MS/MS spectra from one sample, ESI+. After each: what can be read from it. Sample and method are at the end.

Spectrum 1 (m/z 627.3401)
377.1703 999 C19H25N2O6+
502.2549 249 C26H36N3O7+
359.1604 167 C19H23N2O5+
466.2322 164 C23H34N2O8+•
484.2444 118 C26H34N3O6+
180.1020 106 C10H14NO2+
86.0969 99 C5H12N+
603.6171 54
180.0645 52
625.0191 50
182.8204 47
126.0918 47 C7H12NO+
297.8277 47
69.9994 42
75.0480 41
Assignment: Best ion formula, uncertain: C33H47N4O8+. Confidence 0.63. Retention time: 225 s.

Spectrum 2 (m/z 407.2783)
353.2464 999
159.1168 543 C12H15+
147.1168 518 C11H15+
107.0860 517 C8H11+
371.2570 511
173.1322 454 C13H17+
179.1073 440 C11H15O2+
133.1009 423 C10H13+
109.1015 396 C8H13+
255.2106 395 C19H27+
95.0861 369 C7H11+
389.1966 365
131.0852 322 C10H11+
105.0702 316 C8H9+
169.0863 315 C9H13O3+
171.1165 302 C13H15+
201.1647 294 C15H21+
161.1326 293 C12H17+
355.2605 281
119.0854 276 C9H11+
81.0705 275 C6H9+
167.1073 275 C10H15O2+
Assignment: Ion C24H39O5+, likely [M+H]+ of C24H38O5; structure open. Confidence 0.82. Retention time: 226 s.

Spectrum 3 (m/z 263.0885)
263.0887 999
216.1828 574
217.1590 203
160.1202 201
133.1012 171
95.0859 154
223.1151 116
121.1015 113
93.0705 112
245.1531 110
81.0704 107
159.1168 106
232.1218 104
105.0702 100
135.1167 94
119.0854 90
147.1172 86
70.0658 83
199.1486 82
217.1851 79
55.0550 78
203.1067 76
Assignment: Small ions: 135.1167 C10H15+, 133.1012 C10H13+, 121.1015 C9H13+, 119.0854 C9H11+, 105.0702 C8H9+, 95.0859 C7H11+, 93.0705 C7H9+, 81.0704 C6H9+. No formula scored well. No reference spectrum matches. Retention time: 226 s.

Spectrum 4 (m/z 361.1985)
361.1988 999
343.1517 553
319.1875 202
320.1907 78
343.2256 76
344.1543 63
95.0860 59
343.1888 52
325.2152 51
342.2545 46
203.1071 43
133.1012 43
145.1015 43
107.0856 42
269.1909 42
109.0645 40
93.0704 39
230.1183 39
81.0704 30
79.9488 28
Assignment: Best ion formula, uncertain: C19H30NaO5+. Another ion of the same compound would help confirm this. Retention time: 226 s.

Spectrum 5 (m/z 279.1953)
215.1793 999 C16H23+ loss of CH2O2 + H2O
261.1841 355
159.1167 303 C12H15+
133.1012 184 C10H13+
81.0705 173 C6H9+
121.1016 150 C9H13+
243.1740 149 C17H23O+ loss of 2 H2O
95.0860 129 C7H11+
233.1899 121 C16H25O+ loss of CH2O2
107.0857 108 C8H11+
145.1013 95 C11H13+
105.0702 87 C8H9+
83.0861 79 C6H11+
109.1016 79 C8H13+
119.0858 77 C9H11+
93.0704 76 C7H9+
216.1829 75
109.0651 69 C7H9O+
232.1773 69
123.0808 65 C8H11O+
135.1171 62 C10H15+
197.1319 61 C15H17+ loss of C2H10O3
Assignment: Ion C17H27O3+, likely [M+H]+ of C17H26O3; structure open. Confidence 0.75. Retention time: 227 s.

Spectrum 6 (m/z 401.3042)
401.3055 999 C26H41O3+ (precursor)
383.2965 529
95.0861 379 C7H11+
159.1164 302 C12H15+
129.0910 300 C7H13O2+
119.0861 295 C9H11+
145.1014 279 C11H13+
133.1012 233 C10H13+
107.0858 221 C8H11+
147.1165 191 C11H15+
169.1012 168 C13H13+
251.1787 164
227.1786 163 C17H23+
185.1327 161 C14H17+
121.1014 157 C9H13+
157.1011 153 C12H13+
213.1639 146 C16H21+
111.0807 143 C7H11O+
113.0963 137 C7H13O+
81.0704 137 C6H9+
211.1479 136 C16H19+
135.1167 133 C10H15+
Assignment: The ion is C26H41O3+. Likely class: Steroids and steroid derivatives. Confidence 1.00. Retention time: 230 s.

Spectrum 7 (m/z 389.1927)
389.1922 999 C20H30NaO6+ (precursor)
353.2467 669
179.1064 440 C11H15O2+
371.2579 360
133.1012 331 C10H13+
159.1168 330 C12H15+
105.0701 250 C8H9+
201.1631 232 C15H21+
147.1168 230 C11H15+
371.1829 219 C20H28NaO5+ loss of H2O
173.1324 216 C13H17+
335.2362 212
145.1011 211 C11H13+
95.0858 210 C7H11+
169.0860 210 C9H13O3+
167.1062 209 C10H15O2+
107.0858 206 C8H11+
121.1012 202 C9H13+
81.0704 184 C6H9+
283.2415 179
157.1012 175 C12H13+
255.2103 170
Assignment: Ion C20H30NaO6+, likely [M+Na]+ of C20H30O6; structure open. Confidence 0.94. Retention time: 231 s.

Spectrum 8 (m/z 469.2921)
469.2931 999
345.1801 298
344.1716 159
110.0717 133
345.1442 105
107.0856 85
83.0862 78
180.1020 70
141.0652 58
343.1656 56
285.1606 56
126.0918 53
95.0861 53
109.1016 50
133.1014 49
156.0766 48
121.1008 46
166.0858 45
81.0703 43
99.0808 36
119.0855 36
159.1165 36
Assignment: The ion is C27H42NaO5+. Another ion of the same compound would help confirm this. Retention time: 231 s.

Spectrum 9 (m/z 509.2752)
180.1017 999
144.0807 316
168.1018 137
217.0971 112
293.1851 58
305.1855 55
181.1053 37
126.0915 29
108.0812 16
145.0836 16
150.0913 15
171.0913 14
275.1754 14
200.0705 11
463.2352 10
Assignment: Small ions: 144.0807 C10H10N+. Candidate ion formulas, none certain: C28H37N4O5+ 0.28. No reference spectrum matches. Retention time: 232 s.

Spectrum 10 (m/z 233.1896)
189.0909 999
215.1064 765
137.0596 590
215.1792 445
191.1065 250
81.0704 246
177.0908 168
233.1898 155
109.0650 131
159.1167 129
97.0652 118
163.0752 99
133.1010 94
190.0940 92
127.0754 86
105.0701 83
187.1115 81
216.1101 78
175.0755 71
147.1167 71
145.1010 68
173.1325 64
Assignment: Best ion formula, uncertain: C16H25O+. Much of the strong signal is not assigned to this ion. Retention time: 233 s.

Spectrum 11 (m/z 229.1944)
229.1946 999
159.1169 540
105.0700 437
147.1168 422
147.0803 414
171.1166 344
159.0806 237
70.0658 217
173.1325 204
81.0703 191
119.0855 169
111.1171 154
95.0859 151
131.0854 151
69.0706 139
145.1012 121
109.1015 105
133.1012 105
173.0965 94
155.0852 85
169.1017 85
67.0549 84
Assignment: Neutral losses: C4H8 to 173.1325. Small ions: 173.1325 C13H17+, 171.1166 C13H15+, 159.1169 C12H15+, 147.1168 C11H15+, 145.1012 C11H13+, 133.1012 C10H13+, 131.0854 C10H11+, 119.0855 C9H11+, 111.1171 C8H15+, 109.1015 C8H13+, 105.0700 C8H9+, 95.0859 C7H11+, 81.0703 C6H9+. No formula scored well. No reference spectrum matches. Retention time: 233 s.

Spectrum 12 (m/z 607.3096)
257.1646 999 C16H21N2O+
180.1019 672 C10H14NO2+
464.2167 336
297.1229 266 C17H17N2O3+
301.1543 224 C17H21N2O3+
303.1699 184 C17H23N2O3+
315.1324 102 C14H21NO7+•
182.0809 102 C9H12NO3+
140.0692 100 C5H8N4O+•
258.1685 100
202.0821 76 C7H12N3O4+
71.9841 66
Assignment: Best ion formula, uncertain: C33H43N4O7+. This scan alone may not settle the call. Confidence 0.72. Retention time: 234 s.

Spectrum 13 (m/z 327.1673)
327.1685 999 C17H24N2NaO3+ (precursor)
253.1948 620
202.0836 205 C10H13NNaO2+
159.1167 198 C12H15+
173.1327 132 C13H17+
309.2214 129
281.2263 119
147.1165 110 C11H15+
145.1012 103 C11H13+
161.1323 102 C12H17+
157.1013 94 C12H13+
107.0860 91 C8H11+
105.0700 86 C8H9+
171.1167 86 C13H15+
121.1012 85 C9H13+
119.0855 84 C9H11+
251.1792 83
93.0703 83 C7H9+
95.0859 81 C7H11+
199.1478 74 C15H19+
81.0703 74 C6H9+
185.1326 72 C14H17+
Assignment: Best ion formula, uncertain: C17H24N2NaO3+. This scan alone may not settle the call. Confidence 0.79. Retention time: 237 s.

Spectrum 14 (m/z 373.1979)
373.1983 999 C20H30NaO5+ (precursor)
355.1882 135 C20H28NaO4+ loss of H2O
355.2615 115
107.0860 33 C8H11+
159.1169 30 C12H15+
354.2497 28
354.1745 25
145.1010 23 C11H13+
161.1324 22 C12H17+
333.2057 22 C20H29O4+ loss of HNaO
95.0860 22 C7H11+
119.0857 21 C9H11+
133.1011 20 C10H13+
81.0705 20 C6H9+
337.2501 19
199.1481 19 C15H19+
93.0702 19 C7H9+
211.1478 19 C16H19+
213.1633 18 C16H21+
121.1011 17 C9H13+
356.2667 16
109.1014 16 C8H13+
Assignment: Ion C20H30NaO5+, likely [M+Na]+ of C20H30O5; structure open. Confidence 0.82. Retention time: 238 s.

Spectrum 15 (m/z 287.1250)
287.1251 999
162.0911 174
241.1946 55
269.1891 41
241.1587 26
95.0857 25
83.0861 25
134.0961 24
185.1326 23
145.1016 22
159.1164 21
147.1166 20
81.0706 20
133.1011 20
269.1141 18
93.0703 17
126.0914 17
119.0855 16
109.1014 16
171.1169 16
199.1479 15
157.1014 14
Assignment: Ion C15H20NaO4+, likely [M+Na]+ of C15H20O4; structure open. Retention time: 238 s.

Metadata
Sample origin: Rattus norvegicus
Acquired on: Q Exactive
Run details: latitude and longitude as deposited: 42.06 N, 87.67 W; method: C18 reverse phase, positive mode, Q Exactive; treatment: prebiotic diet (GOS and polydextrose); material: feces; extract: methanol-water methanol-water (1:1); strain: Sprague Dawley; time: time point 2
Study: ONR Primary - Stool and Plasma
